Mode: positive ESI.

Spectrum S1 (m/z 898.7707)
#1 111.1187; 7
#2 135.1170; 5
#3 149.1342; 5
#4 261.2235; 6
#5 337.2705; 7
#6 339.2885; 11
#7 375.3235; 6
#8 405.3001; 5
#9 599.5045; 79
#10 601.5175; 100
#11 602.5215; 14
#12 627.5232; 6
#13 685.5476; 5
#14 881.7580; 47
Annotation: Best ion formula, uncertain: C57H102NO6+. It comes off at 12.3 min.

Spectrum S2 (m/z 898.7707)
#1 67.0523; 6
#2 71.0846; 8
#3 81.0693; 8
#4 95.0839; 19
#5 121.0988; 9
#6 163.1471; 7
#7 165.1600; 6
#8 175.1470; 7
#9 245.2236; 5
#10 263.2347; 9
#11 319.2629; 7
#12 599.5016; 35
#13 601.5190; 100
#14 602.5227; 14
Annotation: Best ion formula, uncertain: C57H102NO6+. It comes off at 12.3 min.

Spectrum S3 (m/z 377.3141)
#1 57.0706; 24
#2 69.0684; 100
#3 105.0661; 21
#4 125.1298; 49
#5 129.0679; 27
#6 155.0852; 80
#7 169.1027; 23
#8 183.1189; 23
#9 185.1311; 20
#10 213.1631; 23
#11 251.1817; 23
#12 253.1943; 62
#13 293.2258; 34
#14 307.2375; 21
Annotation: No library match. No formula scored well. Low-mass fragments fit 155.0852 C12H11+, 57.0706 C4H9+. It comes off at 12.3 min.

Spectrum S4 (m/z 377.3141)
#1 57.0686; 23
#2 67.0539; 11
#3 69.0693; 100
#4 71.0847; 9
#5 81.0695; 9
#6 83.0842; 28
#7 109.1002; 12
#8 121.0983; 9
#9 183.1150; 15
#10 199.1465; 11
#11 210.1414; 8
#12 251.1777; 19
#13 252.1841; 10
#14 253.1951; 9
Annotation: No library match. Formula candidates: C23H41N2O2+ 0.15. Low-mass fragments fit 81.0695 C6H9+, 71.0847 C5H11+, 69.0693 C5H9+, 67.0539 C5H7+. It comes off at 12.3 min.

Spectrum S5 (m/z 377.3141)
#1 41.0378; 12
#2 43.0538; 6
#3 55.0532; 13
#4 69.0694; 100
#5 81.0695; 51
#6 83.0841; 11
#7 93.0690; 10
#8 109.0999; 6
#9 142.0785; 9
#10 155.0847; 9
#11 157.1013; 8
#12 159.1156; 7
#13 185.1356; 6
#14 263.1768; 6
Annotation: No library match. Formula candidates: C23H41N2O2+ 0.35. Low-mass fragments fit 157.1013 C12H13+, 155.0847 C12H11+, 93.0690 C7H9+, 81.0695 C6H9+, 69.0694 C5H9+, 55.0532 C4H7+, 43.0538 C3H7+, 41.0378 C3H5+. It comes off at 12.3 min.

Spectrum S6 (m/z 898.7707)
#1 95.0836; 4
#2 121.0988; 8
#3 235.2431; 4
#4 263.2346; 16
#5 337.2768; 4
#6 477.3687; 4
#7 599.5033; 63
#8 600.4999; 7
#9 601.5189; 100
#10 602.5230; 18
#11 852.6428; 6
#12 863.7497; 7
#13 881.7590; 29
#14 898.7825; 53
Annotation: Best ion formula, uncertain: C57H102NO6+. It comes off at 12.3 min.

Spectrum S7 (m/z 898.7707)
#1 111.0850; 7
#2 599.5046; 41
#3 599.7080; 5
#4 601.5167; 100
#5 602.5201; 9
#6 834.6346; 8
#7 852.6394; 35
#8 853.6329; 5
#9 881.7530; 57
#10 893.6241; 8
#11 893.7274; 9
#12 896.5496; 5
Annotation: Best ion formula, uncertain: C57H102NO6+. It comes off at 12.4 min.

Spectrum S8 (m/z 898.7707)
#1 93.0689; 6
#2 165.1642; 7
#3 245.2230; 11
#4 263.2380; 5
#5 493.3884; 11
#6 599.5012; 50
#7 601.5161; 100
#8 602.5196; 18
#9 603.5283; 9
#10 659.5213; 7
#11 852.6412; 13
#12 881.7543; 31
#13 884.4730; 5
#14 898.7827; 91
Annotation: Best ion formula, uncertain: C57H102NO6+. It comes off at 12.4 min.

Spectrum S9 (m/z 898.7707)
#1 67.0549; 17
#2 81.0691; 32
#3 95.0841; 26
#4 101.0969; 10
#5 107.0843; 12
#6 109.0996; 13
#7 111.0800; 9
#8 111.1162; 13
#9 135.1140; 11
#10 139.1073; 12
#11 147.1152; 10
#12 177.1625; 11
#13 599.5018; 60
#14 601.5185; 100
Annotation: Best ion formula, uncertain: C57H102NO6+. It comes off at 12.4 min.

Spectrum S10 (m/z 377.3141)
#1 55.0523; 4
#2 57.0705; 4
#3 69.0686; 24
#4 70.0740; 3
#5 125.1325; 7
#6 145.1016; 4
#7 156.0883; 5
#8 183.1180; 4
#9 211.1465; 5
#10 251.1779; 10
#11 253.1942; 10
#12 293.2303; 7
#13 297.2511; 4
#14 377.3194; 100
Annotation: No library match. No formula scored well. Low-mass fragments fit 145.1016 C11H13+, 125.1325 C9H17+, 57.0705 C4H9+. It comes off at 12.5 min.

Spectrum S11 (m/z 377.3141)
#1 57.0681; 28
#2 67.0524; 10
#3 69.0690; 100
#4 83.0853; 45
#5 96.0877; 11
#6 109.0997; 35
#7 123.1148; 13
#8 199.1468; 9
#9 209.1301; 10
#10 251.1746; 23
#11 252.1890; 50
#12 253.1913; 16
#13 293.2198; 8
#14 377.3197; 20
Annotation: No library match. No formula scored well. Low-mass fragments fit 83.0853 C6H11+, 69.0690 C5H9+. It comes off at 12.5 min.

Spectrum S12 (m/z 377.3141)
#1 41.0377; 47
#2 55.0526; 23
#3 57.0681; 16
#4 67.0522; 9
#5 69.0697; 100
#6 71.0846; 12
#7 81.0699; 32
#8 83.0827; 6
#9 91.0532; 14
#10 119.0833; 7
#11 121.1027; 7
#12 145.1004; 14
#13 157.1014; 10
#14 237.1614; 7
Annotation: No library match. Formula candidates: C23H41N2O2+ 0.31. Low-mass fragments fit 157.1014 C12H13+, 145.1004 C11H13+, 81.0699 C6H9+, 71.0846 C5H11+, 69.0697 C5H9+, 41.0377 C3H5+. It comes off at 12.5 min.

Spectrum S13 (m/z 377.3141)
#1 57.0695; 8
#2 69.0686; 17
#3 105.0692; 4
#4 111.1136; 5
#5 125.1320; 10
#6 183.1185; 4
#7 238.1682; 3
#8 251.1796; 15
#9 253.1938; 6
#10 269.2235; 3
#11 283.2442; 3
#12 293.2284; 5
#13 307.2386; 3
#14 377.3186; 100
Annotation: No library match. No formula scored well. Low-mass fragments fit 125.1320 C9H17+, 105.0692 C8H9+, 57.0695 C4H9+. It comes off at 12.5 min.

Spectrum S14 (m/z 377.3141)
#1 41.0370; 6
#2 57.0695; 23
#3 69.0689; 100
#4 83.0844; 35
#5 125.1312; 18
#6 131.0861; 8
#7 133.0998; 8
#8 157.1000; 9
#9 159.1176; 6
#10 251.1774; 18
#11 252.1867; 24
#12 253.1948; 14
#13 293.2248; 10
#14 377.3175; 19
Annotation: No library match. Formula candidates: C23H41N2O2+ 0.50. Low-mass fragments fit 159.1176 C12H15+, 131.0861 C10H11+, 125.1312 C9H17+, 83.0844 C6H11+, 69.0689 C5H9+, 57.0695 C4H9+. It comes off at 12.5 min.

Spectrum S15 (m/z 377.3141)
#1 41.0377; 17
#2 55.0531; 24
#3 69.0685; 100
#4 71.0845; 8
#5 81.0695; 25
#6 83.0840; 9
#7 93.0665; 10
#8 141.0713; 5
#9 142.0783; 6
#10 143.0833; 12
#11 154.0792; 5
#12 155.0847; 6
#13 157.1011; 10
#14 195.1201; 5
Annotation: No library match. No formula scored well. Low-mass fragments fit 157.1011 C12H13+, 155.0847 C12H11+, 81.0695 C6H9+, 71.0845 C5H11+, 55.0531 C4H7+, 41.0377 C3H5+. It comes off at 12.5 min.

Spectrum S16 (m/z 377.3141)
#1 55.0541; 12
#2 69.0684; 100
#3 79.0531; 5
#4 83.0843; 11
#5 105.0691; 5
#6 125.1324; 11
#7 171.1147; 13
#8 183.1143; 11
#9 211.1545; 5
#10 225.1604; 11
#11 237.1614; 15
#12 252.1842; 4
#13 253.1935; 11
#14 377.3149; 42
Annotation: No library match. No formula scored well. Low-mass fragments fit 125.1324 C9H17+, 105.0691 C8H9+, 83.0843 C6H11+, 55.0541 C4H7+. It comes off at 12.5 min.

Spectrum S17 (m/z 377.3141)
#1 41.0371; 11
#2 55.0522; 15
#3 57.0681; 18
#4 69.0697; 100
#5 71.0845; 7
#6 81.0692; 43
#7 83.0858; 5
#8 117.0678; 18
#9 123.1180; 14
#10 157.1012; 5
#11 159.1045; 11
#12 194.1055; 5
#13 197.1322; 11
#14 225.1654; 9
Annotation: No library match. Formula candidates: C23H41N2O2+ 0.27. Low-mass fragments fit 157.1012 C12H13+, 81.0692 C6H9+, 71.0845 C5H11+, 69.0697 C5H9+. It comes off at 12.5 min.

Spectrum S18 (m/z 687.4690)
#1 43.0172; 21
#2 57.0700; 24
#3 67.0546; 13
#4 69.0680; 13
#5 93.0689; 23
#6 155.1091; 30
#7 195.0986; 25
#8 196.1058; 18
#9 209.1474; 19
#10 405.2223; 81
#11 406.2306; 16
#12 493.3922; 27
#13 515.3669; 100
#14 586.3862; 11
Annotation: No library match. No formula scored well. Low-mass fragments fit 67.0546 C5H7+, 57.0700 C4H9+, 43.0172 C2H3O+. It comes off at 12.9 min.

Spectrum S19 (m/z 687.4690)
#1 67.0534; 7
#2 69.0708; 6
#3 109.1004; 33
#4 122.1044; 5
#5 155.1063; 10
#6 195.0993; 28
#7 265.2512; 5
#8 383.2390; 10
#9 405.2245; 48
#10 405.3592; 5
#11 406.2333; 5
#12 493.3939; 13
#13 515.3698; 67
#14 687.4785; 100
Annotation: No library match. No formula scored well. Low-mass fragments fit 109.1004 C8H13+, 69.0708 C5H9+. It comes off at 12.9 min.

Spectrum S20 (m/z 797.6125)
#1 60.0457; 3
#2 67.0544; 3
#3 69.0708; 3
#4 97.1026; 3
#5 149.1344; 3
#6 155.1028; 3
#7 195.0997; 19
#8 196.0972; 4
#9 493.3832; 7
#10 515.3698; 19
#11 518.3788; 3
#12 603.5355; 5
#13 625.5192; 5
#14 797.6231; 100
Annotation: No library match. No formula scored well. Low-mass fragments fit 69.0708 C5H9+, 67.0544 C5H7+. It comes off at 12.9 min.

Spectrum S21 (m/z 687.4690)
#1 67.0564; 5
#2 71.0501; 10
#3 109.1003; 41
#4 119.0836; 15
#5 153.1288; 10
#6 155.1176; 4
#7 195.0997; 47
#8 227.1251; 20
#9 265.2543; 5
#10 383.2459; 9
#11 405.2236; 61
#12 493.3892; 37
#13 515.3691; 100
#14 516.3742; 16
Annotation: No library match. No formula scored well. Low-mass fragments fit 109.1003 C8H13+, 71.0501 C4H7O+. It comes off at 13.0 min.

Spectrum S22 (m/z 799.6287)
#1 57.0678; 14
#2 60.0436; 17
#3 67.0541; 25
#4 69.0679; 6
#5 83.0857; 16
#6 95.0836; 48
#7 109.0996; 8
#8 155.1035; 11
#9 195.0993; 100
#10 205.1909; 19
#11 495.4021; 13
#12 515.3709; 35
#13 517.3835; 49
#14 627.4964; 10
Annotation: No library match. No formula scored well. Low-mass fragments fit 83.0857 C6H11+, 67.0541 C5H7+, 60.0436 C2H6NO+. It comes off at 13.1 min.

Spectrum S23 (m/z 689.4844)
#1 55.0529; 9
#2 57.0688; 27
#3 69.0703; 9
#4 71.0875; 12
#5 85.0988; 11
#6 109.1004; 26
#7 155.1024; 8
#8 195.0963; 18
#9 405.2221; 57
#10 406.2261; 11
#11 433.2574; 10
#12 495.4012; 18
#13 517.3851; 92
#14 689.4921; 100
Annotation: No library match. No formula scored well. Low-mass fragments fit 109.1004 C8H13+, 69.0703 C5H9+, 57.0688 C4H9+. It comes off at 13.1 min.

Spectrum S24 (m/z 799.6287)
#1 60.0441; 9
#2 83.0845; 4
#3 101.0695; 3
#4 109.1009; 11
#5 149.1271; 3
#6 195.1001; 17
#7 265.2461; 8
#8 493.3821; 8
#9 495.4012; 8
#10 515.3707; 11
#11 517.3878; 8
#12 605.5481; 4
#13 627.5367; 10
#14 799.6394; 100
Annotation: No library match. No formula scored well. Low-mass fragments fit 149.1271 C6H17N2O2+, 109.1009 C8H13+, 83.0845 C6H11+, 60.0441 C2H6NO+. It comes off at 13.1 min.

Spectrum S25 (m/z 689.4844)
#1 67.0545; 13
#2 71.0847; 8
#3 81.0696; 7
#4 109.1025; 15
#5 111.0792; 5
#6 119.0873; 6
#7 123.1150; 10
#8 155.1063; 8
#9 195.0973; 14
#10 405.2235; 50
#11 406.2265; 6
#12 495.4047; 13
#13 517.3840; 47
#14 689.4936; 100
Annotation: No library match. No formula scored well. Low-mass fragments fit 81.0696 C6H9+, 71.0847 C5H11+, 67.0545 C5H7+. It comes off at 13.1 min.

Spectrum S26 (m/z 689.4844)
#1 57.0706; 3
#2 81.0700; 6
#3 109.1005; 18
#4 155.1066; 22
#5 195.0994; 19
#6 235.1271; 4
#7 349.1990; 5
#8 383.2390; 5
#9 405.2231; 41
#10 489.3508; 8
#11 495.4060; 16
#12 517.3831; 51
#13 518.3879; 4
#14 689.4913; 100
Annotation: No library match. No formula scored well. Low-mass fragments fit 109.1005 C8H13+, 81.0700 C6H9+, 57.0706 C4H9+. It comes off at 13.2 min.

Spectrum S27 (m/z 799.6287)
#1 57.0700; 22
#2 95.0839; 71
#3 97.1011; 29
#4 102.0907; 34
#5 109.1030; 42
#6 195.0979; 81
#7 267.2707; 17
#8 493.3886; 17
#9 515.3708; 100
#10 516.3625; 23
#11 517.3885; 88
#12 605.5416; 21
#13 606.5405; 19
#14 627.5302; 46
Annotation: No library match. No formula scored well. Low-mass fragments fit 97.1011 C7H13+, 57.0700 C4H9+. It comes off at 13.2 min.

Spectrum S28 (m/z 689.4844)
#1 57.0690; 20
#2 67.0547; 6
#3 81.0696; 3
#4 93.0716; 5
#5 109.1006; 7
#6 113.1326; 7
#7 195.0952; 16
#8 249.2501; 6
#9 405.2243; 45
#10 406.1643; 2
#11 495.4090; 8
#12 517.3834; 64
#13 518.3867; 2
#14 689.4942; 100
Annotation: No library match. No formula scored well. Low-mass fragments fit 113.1326 C8H17+, 109.1006 C8H13+, 67.0547 C5H7+, 57.0690 C4H9+. It comes off at 13.2 min.

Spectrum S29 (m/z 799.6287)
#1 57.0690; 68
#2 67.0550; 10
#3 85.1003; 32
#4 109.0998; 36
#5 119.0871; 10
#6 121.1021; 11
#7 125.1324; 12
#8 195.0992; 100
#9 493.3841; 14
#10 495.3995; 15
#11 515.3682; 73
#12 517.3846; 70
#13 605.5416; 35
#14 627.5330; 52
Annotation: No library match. No formula scored well. Low-mass fragments fit 125.1324 C9H17+, 121.1021 C9H13+, 85.1003 C6H13+, 67.0550 C5H7+, 57.0690 C4H9+. It comes off at 13.2 min.

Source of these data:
Species: Penicillium atrosanguineum
Instrument: 6545 Q-TOF LC/MS
Preparation in this study: Fungal culture extracts analysed by LC-MS on an Agilent 6545 Q-TOF.
Dataset: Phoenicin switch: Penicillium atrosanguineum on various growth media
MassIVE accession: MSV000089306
